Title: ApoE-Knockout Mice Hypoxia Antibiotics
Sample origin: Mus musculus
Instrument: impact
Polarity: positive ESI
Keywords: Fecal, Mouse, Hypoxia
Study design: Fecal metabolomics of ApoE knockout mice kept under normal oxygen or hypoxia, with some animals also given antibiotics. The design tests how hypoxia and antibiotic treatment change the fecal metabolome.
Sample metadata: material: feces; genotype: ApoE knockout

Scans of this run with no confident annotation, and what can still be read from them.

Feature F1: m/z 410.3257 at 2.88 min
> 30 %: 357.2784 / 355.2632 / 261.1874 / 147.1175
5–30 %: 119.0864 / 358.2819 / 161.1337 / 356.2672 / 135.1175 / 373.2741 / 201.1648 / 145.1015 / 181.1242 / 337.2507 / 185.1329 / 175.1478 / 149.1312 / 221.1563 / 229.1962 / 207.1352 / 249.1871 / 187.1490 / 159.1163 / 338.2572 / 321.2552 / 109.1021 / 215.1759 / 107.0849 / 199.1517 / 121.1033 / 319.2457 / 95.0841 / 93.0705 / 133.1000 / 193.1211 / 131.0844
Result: Likely Deoxycholic acid, CC(CCC(=O)O)C1CCC2C3CCC4CC(O)CCC4(C)C3CC(O)C12C or a close isomer (C24H40O4, [M+NH4]+).

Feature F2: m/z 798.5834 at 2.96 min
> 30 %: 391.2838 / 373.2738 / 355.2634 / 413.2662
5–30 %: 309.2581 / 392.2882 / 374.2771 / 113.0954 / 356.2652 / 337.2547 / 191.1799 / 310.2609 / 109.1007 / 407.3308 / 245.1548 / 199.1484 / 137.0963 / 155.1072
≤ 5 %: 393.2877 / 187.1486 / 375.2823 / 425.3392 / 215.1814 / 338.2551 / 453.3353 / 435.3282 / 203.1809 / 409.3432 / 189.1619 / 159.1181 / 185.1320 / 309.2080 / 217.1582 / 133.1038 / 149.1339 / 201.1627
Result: Ion formula probably C48H80NO8+. This ion alone may not settle the call.
Assigned peaks: m/z 425.3392 C29H45O2+ | m/z 407.3308 C29H43O+ | m/z 391.2838 C24H39O4+ | m/z 373.2738 C24H37O3+ | m/z 355.2634 C24H35O2+ | m/z 337.2547 C24H33O+ | m/z 309.2581 C23H33+ | m/z 245.1548 C16H21O2+ | m/z 199.1484 C15H19+ | m/z 191.1799 C14H23+ | m/z 187.1486 C14H19+ | m/z 155.1072 C9H15O2+ | m/z 137.0963 C9H13O+ | m/z 113.0954 C7H13O+ | m/z 109.1007 C8H13+

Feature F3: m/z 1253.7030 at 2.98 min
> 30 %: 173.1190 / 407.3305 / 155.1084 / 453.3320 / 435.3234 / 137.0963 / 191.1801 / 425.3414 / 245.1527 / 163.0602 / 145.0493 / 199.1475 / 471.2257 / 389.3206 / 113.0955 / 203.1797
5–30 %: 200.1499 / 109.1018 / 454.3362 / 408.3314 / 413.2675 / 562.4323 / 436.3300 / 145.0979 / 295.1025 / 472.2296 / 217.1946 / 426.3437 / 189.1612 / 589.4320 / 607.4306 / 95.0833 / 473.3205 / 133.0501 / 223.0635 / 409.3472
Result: Fragments with one fitting formula: 109.1018 C8H13+. No formula scored well. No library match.

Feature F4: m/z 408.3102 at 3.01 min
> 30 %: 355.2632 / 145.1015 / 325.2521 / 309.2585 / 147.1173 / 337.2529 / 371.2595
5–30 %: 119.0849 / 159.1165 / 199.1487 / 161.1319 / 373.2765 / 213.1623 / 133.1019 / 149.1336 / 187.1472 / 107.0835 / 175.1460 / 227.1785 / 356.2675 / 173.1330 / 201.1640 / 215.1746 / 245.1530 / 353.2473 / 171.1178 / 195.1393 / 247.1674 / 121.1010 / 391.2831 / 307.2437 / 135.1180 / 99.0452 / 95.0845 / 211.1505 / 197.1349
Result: Likely 12-Ketolithocholic acid, CC(CCC(=O)O)C1CCC2C3CCC4CC(O)CCC4(C)C3CC(=O)C12C or a close isomer (C24H38O4, [M+NH4]+).
Assigned peaks: m/z 391.2831 C24H39O4+ (loss of NH3) | m/z 373.2765 C24H37O3+ (loss of H2O + NH3) | m/z 355.2632 C24H35O2+ (loss of 2 H2O + NH3) | m/z 337.2529 C24H33O+ (loss of H9NO3) | m/z 325.2521 C23H33O+ (loss of CH9NO3) | m/z 309.2585 C23H33+ (loss of CH9NO4) | m/z 307.2437 C23H31+ | m/z 201.1640 C15H21+ | m/z 199.1487 C15H19+ | m/z 195.1393 C12H19O2+ | m/z 187.1472 C14H19+ | m/z 173.1330 C13H17+ | m/z 171.1178 C13H15+ | m/z 161.1319 C12H17+ | m/z 159.1165 C12H15+ | m/z 149.1336 C11H17+ | m/z 147.1173 C11H15+ | m/z 145.1015 C11H13+ | m/z 135.1180 C10H15+ | m/z 133.1019 C10H13+ | m/z 121.1010 C9H13+ | m/z 119.0849 C9H11+ | m/z 99.0452 C5H7O2+
Candidates for C24H38O4 [M+NH4]+, with the chance of each: 12-Ketolithocholic acid, CC(CCC(=O)O)C1CCC2C3CCC4CC(O)CCC4(C)C3CC(=O)C12C, p=38% | 7alpha-hydroxy-3-oxo-5beta-cholan-24-oate, CC(CCC(=O)O)C1CCC2C3C(O)CC4CC(=O)CCC4(C)C3CCC12C, p=8% | 7beta-Hydroxy-12-oxo-5beta-cholan-24-oic Acid, CC(CCC(=O)O)C1CCC2C3C(O)CC4CCCCC4(C)C3CC(=O)C12C, p=5% | CC(CCC(=O)O)C1CCC2C3CC(=O)C4CC(O)CCC4(C)C3CCC12C, p=3% | not listed, p=46%

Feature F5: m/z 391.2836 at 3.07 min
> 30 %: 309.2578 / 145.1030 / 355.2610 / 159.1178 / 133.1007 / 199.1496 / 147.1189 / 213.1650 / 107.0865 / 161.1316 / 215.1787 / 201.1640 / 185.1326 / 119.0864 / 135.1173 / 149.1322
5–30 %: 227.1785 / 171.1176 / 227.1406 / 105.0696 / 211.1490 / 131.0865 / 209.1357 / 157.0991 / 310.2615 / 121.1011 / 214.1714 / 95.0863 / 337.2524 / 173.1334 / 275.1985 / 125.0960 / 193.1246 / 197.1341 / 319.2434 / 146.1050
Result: Tentatively 12-Ketolithocholic acid, CC(CCC(=O)O)C1CCC2C3CCC4CC(O)CCC4(C)C3CC(=O)C12C (C24H38O4, [M+H]+).
Assigned peaks: m/z 337.2524 C24H33O+ (loss of 3 H2O) | m/z 319.2434 C24H31+ (loss of H8O4) | m/z 309.2578 C23H33+ (loss of CH6O4) | m/z 227.1785 C17H23+ | m/z 215.1787 C16H23+ | m/z 214.1714 C16H22+• | m/z 213.1650 C16H21+ | m/z 211.1490 C16H19+ | m/z 201.1640 C15H21+ | m/z 199.1496 C15H19+ | m/z 197.1341 C15H17+ | m/z 185.1326 C14H17+ | m/z 173.1334 C13H17+ | m/z 171.1176 C13H15+ | m/z 159.1178 C12H15+ | m/z 149.1322 C11H17+ | m/z 135.1173 C10H15+ | m/z 133.1007 C10H13+ | m/z 131.0865 C10H11+ | m/z 125.0960 C8H13O+ | m/z 121.1011 C9H13+ | m/z 119.0864 C9H11+ | m/z 107.0865 C8H11+ | m/z 105.0696 C8H9+ | m/z 95.0863 C7H11+
Candidates for C24H38O4 [M+H]+, with the chance of each: 12-Ketolithocholic acid, CC(CCC(=O)O)C1CCC2C3CCC4CC(O)CCC4(C)C3CC(=O)C12C, p=56% | 7beta-Hydroxy-12-oxo-5beta-cholan-24-oic Acid, CC(CCC(=O)O)C1CCC2C3C(O)CC4CCCCC4(C)C3CC(=O)C12C, p=8% | CC(CCC(=O)O)C1CCC2C3CCC4CCCC(O)C4(C)C3CC(=O)C12C, p=4% | not listed, p=32%

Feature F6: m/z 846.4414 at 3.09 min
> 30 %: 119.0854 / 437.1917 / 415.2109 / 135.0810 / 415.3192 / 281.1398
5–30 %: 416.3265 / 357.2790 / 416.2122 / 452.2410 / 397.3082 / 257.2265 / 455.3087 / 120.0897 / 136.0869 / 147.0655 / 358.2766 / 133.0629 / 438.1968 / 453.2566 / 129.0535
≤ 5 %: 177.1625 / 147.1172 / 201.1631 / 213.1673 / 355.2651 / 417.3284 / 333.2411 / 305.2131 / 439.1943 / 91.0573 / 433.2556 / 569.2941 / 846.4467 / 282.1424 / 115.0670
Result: Ion formula probably C48H64NO12+. This ion alone may not settle the call.
Assigned peaks: m/z 846.4467 C48H64NO12+ (precursor) | m/z 453.2566 C35H33+ | m/z 437.1917 C33H25O+ | m/z 433.2556 C32H33O+ | m/z 416.3265 C27H44O3+• | m/z 415.3192 C27H43O3+ | m/z 415.2109 C24H31O6+ | m/z 397.3082 C27H41O2+ | m/z 358.2766 C23H36NO2+ | m/z 357.2790 C24H37O2+ | m/z 355.2651 C24H35O2+ | m/z 333.2411 C21H33O3+ | m/z 305.2131 C19H29O3+ | m/z 281.1398 C15H21O5+ | m/z 257.2265 C19H29+ | m/z 201.1631 C15H21+ | m/z 147.1172 C11H15+ | m/z 147.0655 C6H11O4+ | m/z 135.0810 C9H11O+ | m/z 119.0854 C9H11+

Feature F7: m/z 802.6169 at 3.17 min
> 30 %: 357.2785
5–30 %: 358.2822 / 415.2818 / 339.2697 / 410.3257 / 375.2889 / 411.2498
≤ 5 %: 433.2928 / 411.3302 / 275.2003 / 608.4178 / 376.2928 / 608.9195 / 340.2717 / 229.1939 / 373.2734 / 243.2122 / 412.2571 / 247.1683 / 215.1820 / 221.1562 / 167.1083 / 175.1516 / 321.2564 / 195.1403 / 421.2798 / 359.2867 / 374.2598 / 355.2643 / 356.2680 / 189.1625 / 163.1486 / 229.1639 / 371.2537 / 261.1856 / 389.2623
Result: [2M+NH4]+ of C24H40O4; a weak lead is Deoxycholic acid, CC(CCC(=O)O)C1CCC2C3CCC4CC(O)CCC4(C)C3CC(O)C12C or something close to it. This ion alone may not settle the call.
Assigned peaks: m/z 410.3257 C24H44NO4+ | m/z 375.2889 C24H39O3+ | m/z 357.2785 C24H37O2+ | m/z 339.2697 C24H35O+

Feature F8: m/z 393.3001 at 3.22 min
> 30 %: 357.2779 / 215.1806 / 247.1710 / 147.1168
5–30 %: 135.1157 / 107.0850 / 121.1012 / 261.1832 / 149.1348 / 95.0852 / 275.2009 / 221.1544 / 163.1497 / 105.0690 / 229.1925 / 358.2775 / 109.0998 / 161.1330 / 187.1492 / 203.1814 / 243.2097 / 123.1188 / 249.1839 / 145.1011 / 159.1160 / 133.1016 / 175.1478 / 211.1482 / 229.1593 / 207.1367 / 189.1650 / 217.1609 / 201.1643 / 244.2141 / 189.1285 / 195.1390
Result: [M+H]+ of C24H40O4; a weak lead is Deoxycholic acid, CC(CCC(=O)O)C1CCC2C3CCC4CC(O)CCC4(C)C3CC(O)C12C or something close to it.
Assigned peaks: m/z 357.2779 C24H37O2+ (loss of 2 H2O) | m/z 275.2009 C18H27O2+ | m/z 249.1839 C16H25O2+ | m/z 247.1710 C16H23O2+ | m/z 243.2097 C18H27+ | m/z 221.1544 C14H21O2+ | m/z 215.1806 C16H23+ | m/z 211.1482 C16H19+ | m/z 201.1643 C15H21+ | m/z 195.1390 C12H19O2+ | m/z 189.1650 C14H21+ | m/z 189.1285 C13H17O+ | m/z 187.1492 C14H19+ | m/z 175.1478 C13H19+ | m/z 161.1330 C12H17+ | m/z 147.1168 C11H15+ | m/z 145.1011 C11H13+ | m/z 133.1016 C10H13+ | m/z 121.1012 C9H13+ | m/z 107.0850 C8H11+ | m/z 105.0690 C8H9+ | m/z 95.0852 C7H11+
Candidates for C24H40O4 [M+H]+, with the chance of each: Deoxycholic acid, CC(CCC(=O)O)C1CCC2C3CCC4CC(O)CCC4(C)C3CC(O)C12C, p=37% | Hyodeoxycholic acid, CC(CCC(=O)O)C1CCC2C3CC(O)C4CC(O)CCC4(C)C3CCC12C, p=11% | ChenoDeoxyCholic acid, CC(CCC(=O)O)C1CCC2C3C(O)CC4CC(O)CCC4(C)C3CCC12C, p=11% | CC(CCC(=O)O)C1CCC2C3CCC4CC(O)CCC4(C)C3C(O)CC12C, p=4% | not listed, p=37%

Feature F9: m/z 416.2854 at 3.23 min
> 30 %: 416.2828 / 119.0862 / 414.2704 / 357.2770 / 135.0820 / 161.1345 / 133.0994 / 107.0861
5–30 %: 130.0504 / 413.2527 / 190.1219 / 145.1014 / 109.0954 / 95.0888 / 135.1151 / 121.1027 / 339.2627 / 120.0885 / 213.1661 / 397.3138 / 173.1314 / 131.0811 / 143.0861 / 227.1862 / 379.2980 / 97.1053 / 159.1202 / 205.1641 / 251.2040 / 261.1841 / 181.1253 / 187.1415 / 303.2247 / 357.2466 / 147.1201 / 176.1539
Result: Fragments with one fitting formula: 145.1014 C11H13+, 143.0861 C11H11+, 131.0811 C5H11N2O2+, 130.0504 C5H8NO3+, 119.0862 C9H11+, 107.0861 C8H11+. No formula scored well. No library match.

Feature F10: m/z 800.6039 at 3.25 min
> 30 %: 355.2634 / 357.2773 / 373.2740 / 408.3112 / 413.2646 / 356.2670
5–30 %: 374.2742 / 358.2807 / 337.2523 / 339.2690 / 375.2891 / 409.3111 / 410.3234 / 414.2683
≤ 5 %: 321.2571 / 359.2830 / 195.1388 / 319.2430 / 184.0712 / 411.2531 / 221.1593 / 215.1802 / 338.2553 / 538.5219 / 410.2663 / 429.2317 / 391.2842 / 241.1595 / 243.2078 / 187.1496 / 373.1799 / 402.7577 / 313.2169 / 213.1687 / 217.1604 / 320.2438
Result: Ion formula probably C48H82NO8+.
Assigned peaks: m/z 411.2531 C26H35O4+ | m/z 409.3111 C28H41O2+ | m/z 408.3112 C24H42NO4+ | m/z 375.2891 C24H39O3+ | m/z 373.2740 C24H37O3+ | m/z 357.2773 C24H37O2+ | m/z 355.2634 C24H35O2+ | m/z 339.2690 C24H35O+ | m/z 337.2523 C24H33O+ | m/z 321.2571 C24H33+ | m/z 319.2430 C24H31+ | m/z 215.1802 C16H23+ | m/z 195.1388 C12H19O2+

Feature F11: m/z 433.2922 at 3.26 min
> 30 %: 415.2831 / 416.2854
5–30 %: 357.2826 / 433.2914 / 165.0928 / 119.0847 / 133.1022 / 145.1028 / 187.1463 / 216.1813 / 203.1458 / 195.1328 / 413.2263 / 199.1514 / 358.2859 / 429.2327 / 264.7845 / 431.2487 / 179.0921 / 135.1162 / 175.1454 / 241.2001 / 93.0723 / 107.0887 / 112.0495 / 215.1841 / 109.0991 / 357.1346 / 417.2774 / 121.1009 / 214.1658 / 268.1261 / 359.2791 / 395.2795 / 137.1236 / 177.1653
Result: Neutral losses: H2O to 415.2831. Fragments with one fitting formula: 133.1022 C10H13+, 121.1009 C9H13+. No formula scored well. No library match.

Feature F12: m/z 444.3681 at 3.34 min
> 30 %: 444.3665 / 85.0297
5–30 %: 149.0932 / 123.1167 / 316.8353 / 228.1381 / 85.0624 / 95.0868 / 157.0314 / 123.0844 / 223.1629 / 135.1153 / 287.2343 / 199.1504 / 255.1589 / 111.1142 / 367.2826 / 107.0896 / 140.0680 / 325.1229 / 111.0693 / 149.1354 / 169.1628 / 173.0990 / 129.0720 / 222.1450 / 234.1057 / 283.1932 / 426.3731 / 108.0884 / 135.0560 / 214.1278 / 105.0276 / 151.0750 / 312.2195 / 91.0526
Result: Ion formula probably C25H50NO5+.

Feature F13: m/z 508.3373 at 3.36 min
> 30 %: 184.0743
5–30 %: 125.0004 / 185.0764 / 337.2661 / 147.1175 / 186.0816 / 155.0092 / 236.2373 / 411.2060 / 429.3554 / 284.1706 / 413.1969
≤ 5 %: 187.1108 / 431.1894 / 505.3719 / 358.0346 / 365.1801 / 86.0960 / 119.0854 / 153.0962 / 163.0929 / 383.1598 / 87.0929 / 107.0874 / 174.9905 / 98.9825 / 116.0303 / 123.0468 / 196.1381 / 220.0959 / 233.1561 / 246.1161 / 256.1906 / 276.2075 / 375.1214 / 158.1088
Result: Tentatively the lipid LPC 17:1 (C25H50NO7P, [M+H]+).
Assigned peaks: m/z 256.1906 C14H26NO3+ | m/z 236.2373 C16H30N+ | m/z 220.0959 C12H14NO3+ | m/z 187.1108 C13H15O+ | m/z 184.0743 C5H15NO4P+ | m/z 147.1175 C11H15+ | m/z 125.0004 C2H6O4P+ | m/z 119.0854 C9H11+ | m/z 86.0960 C5H12N+

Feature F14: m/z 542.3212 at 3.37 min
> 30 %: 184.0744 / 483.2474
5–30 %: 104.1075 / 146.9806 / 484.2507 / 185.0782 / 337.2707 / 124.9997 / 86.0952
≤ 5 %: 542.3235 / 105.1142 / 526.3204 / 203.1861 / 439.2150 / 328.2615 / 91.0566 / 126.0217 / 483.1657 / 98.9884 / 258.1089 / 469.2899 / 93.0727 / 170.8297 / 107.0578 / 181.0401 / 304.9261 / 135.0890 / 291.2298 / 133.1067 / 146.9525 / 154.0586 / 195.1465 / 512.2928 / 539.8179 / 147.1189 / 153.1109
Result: Ion formula probably C26H50NNaO7P+.
Assigned peaks: m/z 542.3235 C26H50NNaO7P+ (precursor) | m/z 483.2474 C23H41NaO7P+ (loss of C3H9N) | m/z 337.2707 C19H38NaO3+ | m/z 104.1075 C5H14NO+

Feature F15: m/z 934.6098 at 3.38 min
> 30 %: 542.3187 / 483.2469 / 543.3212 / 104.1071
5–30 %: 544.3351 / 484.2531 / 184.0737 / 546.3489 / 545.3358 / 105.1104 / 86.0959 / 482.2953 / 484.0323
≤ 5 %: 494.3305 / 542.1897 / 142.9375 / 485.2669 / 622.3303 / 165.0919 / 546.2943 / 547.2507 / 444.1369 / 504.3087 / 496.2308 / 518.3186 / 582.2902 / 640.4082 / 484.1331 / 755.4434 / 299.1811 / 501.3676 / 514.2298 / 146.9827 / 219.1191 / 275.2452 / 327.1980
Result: Fragments with one fitting formula: 104.1071 C5H14NO+, 86.0959 C5H12N+. Often a marker: 104.1071 (choline); isomers are possible. No formula scored well. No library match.
